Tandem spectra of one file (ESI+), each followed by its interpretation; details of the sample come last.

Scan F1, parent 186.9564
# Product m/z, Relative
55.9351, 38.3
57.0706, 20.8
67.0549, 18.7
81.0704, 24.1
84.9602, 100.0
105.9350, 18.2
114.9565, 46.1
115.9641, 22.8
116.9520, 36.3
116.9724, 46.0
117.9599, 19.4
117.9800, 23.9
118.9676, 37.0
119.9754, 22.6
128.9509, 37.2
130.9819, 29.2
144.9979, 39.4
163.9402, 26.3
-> Likely inorganic or metal-containing ion. Confidence 0.80. RT = 0.6 min

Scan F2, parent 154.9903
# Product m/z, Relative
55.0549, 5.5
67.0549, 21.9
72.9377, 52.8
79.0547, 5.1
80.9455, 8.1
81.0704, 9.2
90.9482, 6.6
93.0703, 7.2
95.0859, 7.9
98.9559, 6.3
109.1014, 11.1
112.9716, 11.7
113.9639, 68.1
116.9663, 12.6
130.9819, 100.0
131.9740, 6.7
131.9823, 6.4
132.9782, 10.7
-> Likely inorganic or metal-containing ion. This scan alone may not settle the call. Confidence 0.78. RT = 0.6 min

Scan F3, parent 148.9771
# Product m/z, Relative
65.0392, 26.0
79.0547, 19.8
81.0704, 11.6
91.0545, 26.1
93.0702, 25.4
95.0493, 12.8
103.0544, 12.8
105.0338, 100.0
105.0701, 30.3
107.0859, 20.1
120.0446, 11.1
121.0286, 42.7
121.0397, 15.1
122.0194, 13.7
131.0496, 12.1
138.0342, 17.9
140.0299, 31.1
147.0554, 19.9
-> Formula: undetermined. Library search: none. RT = 0.6 min

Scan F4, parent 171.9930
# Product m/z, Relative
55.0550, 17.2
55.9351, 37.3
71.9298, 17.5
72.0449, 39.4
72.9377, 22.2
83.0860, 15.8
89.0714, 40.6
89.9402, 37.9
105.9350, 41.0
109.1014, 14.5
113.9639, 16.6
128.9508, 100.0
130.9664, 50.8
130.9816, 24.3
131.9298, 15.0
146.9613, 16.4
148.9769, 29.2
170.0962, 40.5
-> Likely inorganic or metal-containing ion. Confidence 0.80. RT = 0.6 min

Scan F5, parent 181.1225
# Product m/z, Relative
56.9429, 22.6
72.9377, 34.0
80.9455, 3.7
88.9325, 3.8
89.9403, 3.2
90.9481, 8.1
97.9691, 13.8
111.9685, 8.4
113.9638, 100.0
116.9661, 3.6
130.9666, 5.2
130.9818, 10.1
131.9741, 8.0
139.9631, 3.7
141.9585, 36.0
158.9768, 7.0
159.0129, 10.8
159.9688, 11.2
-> Tentative composition C11H17O2+. The call may need more than this one scan. Much of the strong signal is not assigned to this ion. RT = 0.6 min

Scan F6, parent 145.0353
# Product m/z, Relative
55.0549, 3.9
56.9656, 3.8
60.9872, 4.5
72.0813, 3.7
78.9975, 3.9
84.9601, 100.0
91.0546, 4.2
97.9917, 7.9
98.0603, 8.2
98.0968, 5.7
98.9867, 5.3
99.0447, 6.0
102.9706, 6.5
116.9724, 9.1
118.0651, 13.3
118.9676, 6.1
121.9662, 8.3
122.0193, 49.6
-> Formula: undetermined. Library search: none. RT = 0.6 min

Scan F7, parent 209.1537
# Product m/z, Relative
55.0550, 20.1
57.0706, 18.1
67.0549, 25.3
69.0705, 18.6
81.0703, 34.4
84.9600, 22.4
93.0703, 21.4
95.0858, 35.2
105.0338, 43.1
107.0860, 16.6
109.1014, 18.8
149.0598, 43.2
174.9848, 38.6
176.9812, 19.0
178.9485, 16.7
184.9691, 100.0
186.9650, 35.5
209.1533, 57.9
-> Fragments with one fitting formula: 109.1014 C8H13+, 107.0860 C8H11+, 95.0858 C7H11+, 93.0703 C7H9+, 81.0703 C6H9+, 69.0705 C5H9+, 67.0549 C5H7+, 57.0706 C4H9+, 55.0550 C4H7+. Formula: undetermined. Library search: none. RT = 0.7 min

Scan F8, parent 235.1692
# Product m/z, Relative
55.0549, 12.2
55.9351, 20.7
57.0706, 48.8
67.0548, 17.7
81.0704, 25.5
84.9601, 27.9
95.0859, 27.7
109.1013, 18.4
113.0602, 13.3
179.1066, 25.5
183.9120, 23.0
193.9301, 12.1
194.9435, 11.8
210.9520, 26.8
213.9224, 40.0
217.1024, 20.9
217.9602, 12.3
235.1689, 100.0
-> Ion formula C15H23O2+; adduct and structure open. This scan alone may not settle the call. Confidence 0.96. RT = 0.7 min.
Ranked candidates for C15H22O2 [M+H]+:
Polygodial, CC1(C)CCCC2(C)C(C=O)C(C=O)=CCC12: 42%
Confertifolin, CC1(C)CCCC2(C)C3=C(CCC12)C(=O)OC3: 4%
not listed: 54%
Peaks:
m/z 55.0549 C4H7+
m/z 57.0706 C4H9+
m/z 67.0548 C5H7+
m/z 81.0704 C6H9+
m/z 95.0859 C7H11+
m/z 109.1013 C8H13+
m/z 113.0602 C6H9O2+
m/z 179.1066 C11H15O2+ loss of C4H8
m/z 235.1689 precursor

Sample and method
Instrument: Q Exactive
Run type: blank
Method: C8 column, positive mode, Q Exactive
Title: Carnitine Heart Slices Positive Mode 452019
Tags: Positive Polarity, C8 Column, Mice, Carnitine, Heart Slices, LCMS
